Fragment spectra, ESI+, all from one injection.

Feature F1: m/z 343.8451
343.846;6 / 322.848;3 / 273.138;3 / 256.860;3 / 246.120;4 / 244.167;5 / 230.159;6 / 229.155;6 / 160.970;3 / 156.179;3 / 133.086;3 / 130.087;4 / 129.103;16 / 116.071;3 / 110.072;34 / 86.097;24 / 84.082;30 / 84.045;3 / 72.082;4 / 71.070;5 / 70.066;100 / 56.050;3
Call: By mass alone: 129.103 C6H13N2O+, 110.072 C5H8N3+, 84.082 C5H10N+. Commonly read as 110.072 (histidine immonium), 84.082 (lysine or pipecolate immonium), though other structures fit. No formula scored well. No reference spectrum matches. RT = 4.5 min

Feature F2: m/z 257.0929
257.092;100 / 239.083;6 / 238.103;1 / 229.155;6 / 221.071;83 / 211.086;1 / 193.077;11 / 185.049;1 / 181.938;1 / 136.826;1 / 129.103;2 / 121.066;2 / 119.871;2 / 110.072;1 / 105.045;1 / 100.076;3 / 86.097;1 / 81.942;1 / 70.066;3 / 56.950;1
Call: Likely formula C14H12N2O3 ([M+H]+, ion C14H13N2O3+). (p = 0.79). RT = 4.6 min.
Assigned peaks: m/z 257.092 C14H13N2O3+ (precursor); m/z 239.083 C14H11N2O2+; m/z 221.071 C14H9N2O+; m/z 193.077 C13H9N2+

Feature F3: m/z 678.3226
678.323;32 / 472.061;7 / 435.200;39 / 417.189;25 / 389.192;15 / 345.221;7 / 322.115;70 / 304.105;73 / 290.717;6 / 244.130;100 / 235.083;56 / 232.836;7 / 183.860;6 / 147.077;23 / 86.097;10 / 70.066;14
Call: Best ion formula, uncertain: C29H44N9O10+. Class: Polypeptides. (p = 0.85). RT = 4.6 min.
Assigned peaks: m/z 678.323 C29H44N9O10+ (precursor); m/z 244.130 C10H18N3O4+; m/z 235.083 C10H11N4O3+; m/z 147.077 C5H11N2O3+; m/z 86.097 C5H12N+; m/z 70.066 C4H8N+

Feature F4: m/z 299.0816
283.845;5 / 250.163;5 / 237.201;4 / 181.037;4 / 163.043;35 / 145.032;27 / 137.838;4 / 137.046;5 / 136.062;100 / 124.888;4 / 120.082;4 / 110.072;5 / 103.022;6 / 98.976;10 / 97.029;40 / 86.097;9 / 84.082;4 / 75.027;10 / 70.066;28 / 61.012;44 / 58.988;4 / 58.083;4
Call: Ion formula C11H15N4O4S+; adduct and structure open. Class: 5'-deoxyribonucleosides. (p = 1.00). RT = 4.6 min.
Assigned peaks: m/z 181.037 C6H5N4O3+; m/z 163.043 C6H11O3S+; m/z 145.032 C6H9O2S+; m/z 137.046 C5H5N4O+; m/z 120.082 C8H10N+; m/z 110.072 C5H8N3+; m/z 103.022 C4H7OS+; m/z 97.029 C5H5O2+; m/z 86.097 C5H12N+; m/z 84.082 C5H10N+; m/z 75.027 C3H7S+; m/z 70.066 C4H8N+; m/z 61.012 C2H5S+

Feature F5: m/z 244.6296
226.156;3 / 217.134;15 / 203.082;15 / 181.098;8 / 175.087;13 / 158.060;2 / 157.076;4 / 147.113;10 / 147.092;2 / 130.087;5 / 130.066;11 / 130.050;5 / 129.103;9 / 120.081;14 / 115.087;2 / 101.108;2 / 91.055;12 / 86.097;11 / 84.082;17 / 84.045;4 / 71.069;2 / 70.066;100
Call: No formula scored well. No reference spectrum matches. RT = 4.6 min

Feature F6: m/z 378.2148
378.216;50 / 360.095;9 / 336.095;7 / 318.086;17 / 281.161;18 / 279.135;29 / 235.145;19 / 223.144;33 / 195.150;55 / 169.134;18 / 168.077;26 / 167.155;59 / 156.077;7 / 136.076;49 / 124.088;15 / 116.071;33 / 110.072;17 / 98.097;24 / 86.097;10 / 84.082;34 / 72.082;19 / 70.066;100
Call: By mass alone: 169.134 C9H17N2O+, 168.077 C7H10N3O2+, 167.155 C10H19N2+, 156.077 C6H10N3O2+, 136.076 C8H10NO+, 124.088 C6H10N3+, 116.071 C5H10NO2+, 110.072 C5H8N3+, 98.097 C6H12N+, 86.097 C5H12N+, 84.082 C5H10N+. Commonly read as 136.076 (tyrosine immonium), 110.072 (histidine immonium), 84.082 (lysine or pipecolate immonium), though other structures fit. No formula scored well. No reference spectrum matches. RT = 4.6 min

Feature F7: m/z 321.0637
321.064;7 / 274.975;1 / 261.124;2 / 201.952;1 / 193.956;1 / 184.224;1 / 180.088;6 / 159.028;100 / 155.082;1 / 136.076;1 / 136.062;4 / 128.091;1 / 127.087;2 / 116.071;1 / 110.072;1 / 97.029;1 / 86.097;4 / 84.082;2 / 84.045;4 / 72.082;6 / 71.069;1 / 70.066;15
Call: [M+Na]+ of C11H14N4O4S; best candidate, uncertain: 5'-Methylthioinosine, CSCC1OC(n2cnc3c(=O)[nH]cnc32)C(O)C1O. (p = 0.52). RT = 5.0 min.
Assigned peaks: m/z 321.064 C11H14N4NaO4S+ (precursor); m/z 159.028 C5H4N4NaO+; m/z 84.045 C4H6NO+; m/z 72.082 C4H10N+; m/z 70.066 C4H8N+
Possible structures for C11H14N4O4S [M+Na]+ (probability): 5'-Methylthioinosine, CSCC1OC(n2cnc3c(=O)[nH]cnc32)C(O)C1O (52%); CC1(n2cnc3c(=O)[nH]cnc32)OC(CO)C(O)C1S (5%); CSC1OC(Cn2cnc3c(=O)[nH]cnc32)C(O)C1O (4%); other (39%)

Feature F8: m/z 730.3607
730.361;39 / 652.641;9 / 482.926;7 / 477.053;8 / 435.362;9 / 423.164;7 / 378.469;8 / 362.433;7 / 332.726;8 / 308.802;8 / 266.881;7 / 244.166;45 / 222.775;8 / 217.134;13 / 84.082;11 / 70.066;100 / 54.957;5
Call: Likely formula C35H51N7O8S ([M+H]+, ion C35H52N7O8S+). Class: Carboxylic acids and derivatives. A better scan would help confirm this. (p = 0.92). RT = 5.0 min.
Assigned peaks: m/z 730.361 C35H52N7O8S+ (precursor); m/z 244.166 C11H22N3O3+; m/z 217.134 C13H17N2O+; m/z 84.082 C5H10N+; m/z 70.066 C4H8N+

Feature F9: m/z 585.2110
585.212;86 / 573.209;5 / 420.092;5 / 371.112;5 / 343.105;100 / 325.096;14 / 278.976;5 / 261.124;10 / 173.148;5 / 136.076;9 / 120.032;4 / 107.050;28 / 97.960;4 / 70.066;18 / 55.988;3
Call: By mass alone: 136.076 C8H10NO+, 107.050 C7H7O+. No formula scored well. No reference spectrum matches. RT = 5.1 min

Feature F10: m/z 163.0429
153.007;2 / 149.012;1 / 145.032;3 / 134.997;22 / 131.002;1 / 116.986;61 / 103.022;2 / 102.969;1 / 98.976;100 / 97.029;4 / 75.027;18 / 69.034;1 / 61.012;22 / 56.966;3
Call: Best ion formula, uncertain: C6H11O3S+. Some main peaks are unassigned, so the spectrum may be mixed. RT = 5.2 min

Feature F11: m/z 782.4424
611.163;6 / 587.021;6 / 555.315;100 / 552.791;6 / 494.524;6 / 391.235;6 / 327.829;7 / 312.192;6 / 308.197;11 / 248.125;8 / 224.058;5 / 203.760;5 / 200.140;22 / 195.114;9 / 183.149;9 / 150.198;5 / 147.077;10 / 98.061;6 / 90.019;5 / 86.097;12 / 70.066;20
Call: Tentatively CCC(C)C(NC(=O)C(N)CC(N)=O)C(=O)N1CCCC1C(=O)N1CCCC1C(=O)NC(CC(C)C)C(=O)NC(C(=O)NC(CCC(N)=O)C(=O)O)C(C)O or a related isomer (C35H59N9O11, [M+H]+). (p = 0.52). RT = 5.2 min.
Assigned peaks: m/z 555.315 C25H43N6O8+; m/z 308.197 C16H26N3O3+; m/z 248.125 C9H18N3O5+; m/z 224.058 C11H6N5O+; m/z 200.140 C9H18N3O2+; m/z 195.114 C10H15N2O2+; m/z 183.149 C10H19N2O+; m/z 147.077 C5H11N2O3+; m/z 98.061 C5H8NO+; m/z 90.019 C2H4NO3+; m/z 86.097 C5H12N+; m/z 70.066 C4H8N+

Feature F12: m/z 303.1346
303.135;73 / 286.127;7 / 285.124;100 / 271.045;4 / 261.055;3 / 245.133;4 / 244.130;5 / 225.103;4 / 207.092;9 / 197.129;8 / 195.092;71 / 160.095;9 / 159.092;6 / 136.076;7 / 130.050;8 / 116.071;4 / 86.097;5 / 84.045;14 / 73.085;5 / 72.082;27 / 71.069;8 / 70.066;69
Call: [M+H]+ of C16H18N2O4; best candidate, uncertain: Aspergillspin B, OCC(O)C(O)CC(O)c1nccc2c1[nH]c1ccccc12. (p = 0.52). RT = 5.2 min.
Assigned peaks: m/z 303.135 C16H19N2O4+ (precursor); m/z 285.124 C16H17N2O3+; m/z 225.103 C14H13N2O+; m/z 207.092 C14H11N2+; m/z 195.092 C13H11N2+; m/z 159.092 C10H11N2+; m/z 136.076 C8H10NO+; m/z 130.050 C5H8NO3+; m/z 116.071 C5H10NO2+; m/z 86.097 C5H12N+; m/z 84.045 C4H6NO+; m/z 72.082 C4H10N+; m/z 70.066 C4H8N+
Possible structures for C16H18N2O4 [M+H]+ (probability): Aspergillspin B, OCC(O)C(O)CC(O)c1nccc2c1[nH]c1ccccc12 (52%); other (48%)

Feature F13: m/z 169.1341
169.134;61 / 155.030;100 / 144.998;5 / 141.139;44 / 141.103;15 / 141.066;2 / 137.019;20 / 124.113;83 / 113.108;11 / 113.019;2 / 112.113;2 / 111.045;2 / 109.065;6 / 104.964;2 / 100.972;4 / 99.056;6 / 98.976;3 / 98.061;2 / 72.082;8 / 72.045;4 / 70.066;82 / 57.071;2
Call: Best ion formula, uncertain: C9H17N2O+. (p = 0.69). RT = 5.3 min.
Assigned peaks: m/z 169.134 C9H17N2O+ (precursor); m/z 141.139 C8H17N2+; m/z 141.103 C7H13N2O+; m/z 124.113 C8H14N+; m/z 113.108 C6H13N2+; m/z 109.065 C7H9O+; m/z 99.056 C4H7N2O+; m/z 72.082 C4H10N+; m/z 72.045 C3H6NO+; m/z 70.066 C4H8N+

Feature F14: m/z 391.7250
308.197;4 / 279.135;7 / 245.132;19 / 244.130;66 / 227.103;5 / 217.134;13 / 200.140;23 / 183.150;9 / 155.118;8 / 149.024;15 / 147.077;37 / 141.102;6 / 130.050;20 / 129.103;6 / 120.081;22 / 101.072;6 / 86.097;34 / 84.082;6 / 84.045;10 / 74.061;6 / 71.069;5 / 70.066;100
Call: By mass alone: 155.118 C8H15N2O+, 147.077 C5H11N2O3+, 130.050 C5H8NO3+, 129.103 C6H13N2O+, 120.081 C8H10N+, 101.072 C4H9N2O+, 86.097 C5H12N+, 84.082 C5H10N+, 84.045 C4H6NO+. Commonly read as 120.081 (phenylalanine immonium), 86.097 (leucine or isoleucine immonium), though other structures fit. No formula scored well. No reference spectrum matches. RT = 5.3 min

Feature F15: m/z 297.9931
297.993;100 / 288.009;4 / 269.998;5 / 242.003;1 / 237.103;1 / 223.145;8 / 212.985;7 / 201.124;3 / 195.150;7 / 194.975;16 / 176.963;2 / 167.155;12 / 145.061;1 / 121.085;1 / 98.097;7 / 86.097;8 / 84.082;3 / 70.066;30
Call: Precursor loses CO to 269.998. By mass alone: 86.097 C5H12N+, 84.082 C5H10N+. Commonly read as 86.097 (leucine or isoleucine immonium), though other structures fit. No formula scored well. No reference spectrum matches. RT = 5.4 min

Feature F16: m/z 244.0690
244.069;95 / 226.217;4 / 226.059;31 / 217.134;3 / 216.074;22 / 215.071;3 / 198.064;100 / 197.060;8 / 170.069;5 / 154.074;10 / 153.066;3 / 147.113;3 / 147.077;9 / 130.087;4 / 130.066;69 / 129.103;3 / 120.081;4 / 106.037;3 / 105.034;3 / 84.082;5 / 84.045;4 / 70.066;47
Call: Precursor loses H2O to 226.059, CO to 216.074, CH2O2 to 198.064. By mass alone: 147.077 C5H11N2O3+. No formula scored well. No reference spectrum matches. RT = 5.4 min

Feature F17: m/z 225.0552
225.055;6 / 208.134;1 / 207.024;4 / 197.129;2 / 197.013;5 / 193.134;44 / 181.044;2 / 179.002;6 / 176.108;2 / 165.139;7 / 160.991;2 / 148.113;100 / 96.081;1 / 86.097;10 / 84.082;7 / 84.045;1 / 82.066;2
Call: By mass alone: 86.097 C5H12N+, 84.082 C5H10N+. No formula scored well. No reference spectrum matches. RT = 5.4 min

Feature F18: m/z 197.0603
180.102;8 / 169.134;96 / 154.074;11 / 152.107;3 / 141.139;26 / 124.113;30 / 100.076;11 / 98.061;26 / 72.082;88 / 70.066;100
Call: By mass alone: 100.076 C5H10NO+. No formula scored well. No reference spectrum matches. RT = 5.4 min

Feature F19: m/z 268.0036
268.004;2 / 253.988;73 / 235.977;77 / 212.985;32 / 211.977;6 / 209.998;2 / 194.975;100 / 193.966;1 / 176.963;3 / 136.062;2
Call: Reads as inorganic or metal-containing ion. (p = 0.80). RT = 5.5 min

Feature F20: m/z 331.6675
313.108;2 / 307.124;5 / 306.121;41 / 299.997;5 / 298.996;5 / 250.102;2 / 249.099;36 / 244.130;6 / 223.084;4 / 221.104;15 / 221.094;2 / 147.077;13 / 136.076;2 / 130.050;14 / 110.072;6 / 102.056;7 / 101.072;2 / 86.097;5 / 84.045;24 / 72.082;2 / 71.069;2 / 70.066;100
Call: By mass alone: 130.050 C5H8NO3+, 110.072 C5H8N3+, 102.056 C4H8NO2+, 86.097 C5H12N+, 84.045 C4H6NO+. Commonly read as 84.045 (glutamate or glutamine fragment), though other structures fit. No formula scored well. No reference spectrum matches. RT = 5.5 min

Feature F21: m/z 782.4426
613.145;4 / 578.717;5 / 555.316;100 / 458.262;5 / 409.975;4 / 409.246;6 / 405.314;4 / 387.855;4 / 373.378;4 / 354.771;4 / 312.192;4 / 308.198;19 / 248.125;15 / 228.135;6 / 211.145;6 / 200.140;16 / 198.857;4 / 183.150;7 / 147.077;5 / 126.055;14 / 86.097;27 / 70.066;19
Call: Tentatively CCC(C)C(NC(=O)C(N)CC(N)=O)C(=O)N1CCCC1C(=O)N1CCCC1C(=O)NC(CC(C)C)C(=O)NC(C(=O)NC(CCC(N)=O)C(=O)O)C(C)O or a related isomer (C35H59N9O11, [M+H]+). Class: Polypeptides. (p = 0.52). RT = 5.5 min.
Assigned peaks: m/z 555.316 C25H43N6O8+; m/z 308.198 C16H26N3O3+; m/z 248.125 C9H18N3O5+; m/z 228.135 C10H18N3O3+; m/z 211.145 C11H19N2O2+; m/z 200.140 C9H18N3O2+; m/z 183.150 C10H19N2O+; m/z 147.077 C5H11N2O3+; m/z 126.055 C6H8NO2+; m/z 86.097 C5H12N+; m/z 70.066 C4H8N+

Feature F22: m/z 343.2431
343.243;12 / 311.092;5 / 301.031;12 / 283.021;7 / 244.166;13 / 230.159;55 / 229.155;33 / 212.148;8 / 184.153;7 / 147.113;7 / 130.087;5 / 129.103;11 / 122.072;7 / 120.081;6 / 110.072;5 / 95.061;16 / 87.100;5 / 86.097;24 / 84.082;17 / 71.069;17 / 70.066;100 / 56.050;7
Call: Likely formula C17H31N3O4 ([M+H]+, ion C17H32N3O4+). The selected precursor is its M+1 isotope peak. (p = 0.91). RT = 5.8 min

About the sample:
Source: Pseudomonas fluorescens
Mass spectrometer: Q Exactive
Preparation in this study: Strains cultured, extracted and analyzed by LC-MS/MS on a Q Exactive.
Sample metadata: strain: Pf3
Data set: Tiny Earth JGI strains Batch 1
Tags: Tiny Earth, JGI, Antibiotic Discovery
